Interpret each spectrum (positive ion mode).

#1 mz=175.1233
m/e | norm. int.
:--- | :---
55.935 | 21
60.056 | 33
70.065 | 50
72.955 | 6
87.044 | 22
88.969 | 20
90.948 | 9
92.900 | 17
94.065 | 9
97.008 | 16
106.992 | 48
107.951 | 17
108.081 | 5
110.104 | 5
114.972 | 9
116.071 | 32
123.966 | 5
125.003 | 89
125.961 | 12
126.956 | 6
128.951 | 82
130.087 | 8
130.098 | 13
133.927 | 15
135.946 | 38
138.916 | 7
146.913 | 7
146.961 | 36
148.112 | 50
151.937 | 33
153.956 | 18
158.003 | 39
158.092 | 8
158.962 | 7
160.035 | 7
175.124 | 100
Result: Composition C11H15N2+; not identified further. May be an in-source fragment. Some main peaks are unassigned, so the spectrum may be mixed. Eluted at 0.8 min.

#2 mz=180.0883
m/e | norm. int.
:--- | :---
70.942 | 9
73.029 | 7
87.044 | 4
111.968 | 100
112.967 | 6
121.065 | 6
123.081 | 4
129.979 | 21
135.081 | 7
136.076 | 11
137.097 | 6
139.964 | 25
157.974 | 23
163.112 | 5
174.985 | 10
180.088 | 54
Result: By mass alone: 136.076 C8H10NO+, 135.081 C9H11O+, 121.065 C8H9O+, 73.029 C3H5O2+. No formula scored well. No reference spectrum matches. Eluted at 1.1 min.

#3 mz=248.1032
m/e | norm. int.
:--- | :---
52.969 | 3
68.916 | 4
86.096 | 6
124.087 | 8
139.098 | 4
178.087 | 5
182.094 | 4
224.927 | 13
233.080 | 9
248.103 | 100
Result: By mass alone: 139.098 C6H11N4+, 124.087 C6H10N3+, 86.096 C5H12N+. No formula scored well. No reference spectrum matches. Eluted at 2.1 min.

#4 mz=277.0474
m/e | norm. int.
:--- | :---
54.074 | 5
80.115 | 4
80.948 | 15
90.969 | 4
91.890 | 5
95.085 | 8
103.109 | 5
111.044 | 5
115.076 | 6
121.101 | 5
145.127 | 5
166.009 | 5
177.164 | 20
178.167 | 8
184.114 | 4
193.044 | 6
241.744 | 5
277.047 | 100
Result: Composition C15H10NaO4+; not identified further. Another ion of the same compound would help confirm this. Eluted at 3.0 min.

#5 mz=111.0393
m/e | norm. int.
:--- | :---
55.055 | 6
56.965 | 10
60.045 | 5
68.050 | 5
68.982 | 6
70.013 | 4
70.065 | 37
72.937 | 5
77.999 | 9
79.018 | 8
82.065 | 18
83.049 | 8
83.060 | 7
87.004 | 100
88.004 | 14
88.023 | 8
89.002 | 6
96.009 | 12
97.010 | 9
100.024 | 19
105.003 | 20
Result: No formula scored well. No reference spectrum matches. Eluted at 3.2 min.

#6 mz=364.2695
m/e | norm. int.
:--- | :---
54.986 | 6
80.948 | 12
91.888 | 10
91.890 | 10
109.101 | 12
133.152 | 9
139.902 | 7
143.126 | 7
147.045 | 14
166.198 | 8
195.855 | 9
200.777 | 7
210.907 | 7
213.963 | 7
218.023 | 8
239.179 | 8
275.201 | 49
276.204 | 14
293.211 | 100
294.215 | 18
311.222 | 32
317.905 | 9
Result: Ion formula probably C18H38NO6+. Eluted at 3.8 min.
Possible structures for C18H34O6 [M+NH4]+ (probability): Phloionic acid, O=C(O)CCCCCCCC(O)C(O)CCCCCCCC(=O)O 0.49; CCCCCC(O)C(O)C1OC1C(O)CCCCCCCC(=O)O 0.06; something else 0.45
Peaks: 109.101 = C8H13+; 147.045 = C9H7O2+; 275.201 = C18H27O2+ (H11NO4 lost); 293.211 = C18H29O3+ (H9NO3 lost); 311.222 = C18H31O4+ (2 H2O + NH3 lost)

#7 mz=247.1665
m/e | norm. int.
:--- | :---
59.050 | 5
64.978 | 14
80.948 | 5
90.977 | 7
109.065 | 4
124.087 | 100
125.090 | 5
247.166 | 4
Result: Composition C12H19N6+; not identified further. This scan alone may not settle the call. Eluted at 4.7 min.
Peaks: 124.087 = C6H10N3+ (C6H9N3 lost); 247.166 = precursor

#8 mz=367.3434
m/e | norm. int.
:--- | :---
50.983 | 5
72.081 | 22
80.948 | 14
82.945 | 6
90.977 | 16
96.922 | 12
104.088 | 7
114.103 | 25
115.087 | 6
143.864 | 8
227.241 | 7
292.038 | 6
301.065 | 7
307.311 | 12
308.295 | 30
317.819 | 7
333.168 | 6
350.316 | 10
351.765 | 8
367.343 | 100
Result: C21H43N4O+; most likely C21H42N4O as [M+H]+. No structure assigned. Eluted at 4.8 min.

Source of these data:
Organism: Mus musculus
Acquired on: Q Exactive
Preparation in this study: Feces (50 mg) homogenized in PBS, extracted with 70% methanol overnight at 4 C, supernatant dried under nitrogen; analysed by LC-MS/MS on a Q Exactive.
This injection: material: feces; treatment: mono-colonized with Lactobacillus acidophilus
Dataset: Mono-Colonized GF Reporter Mice
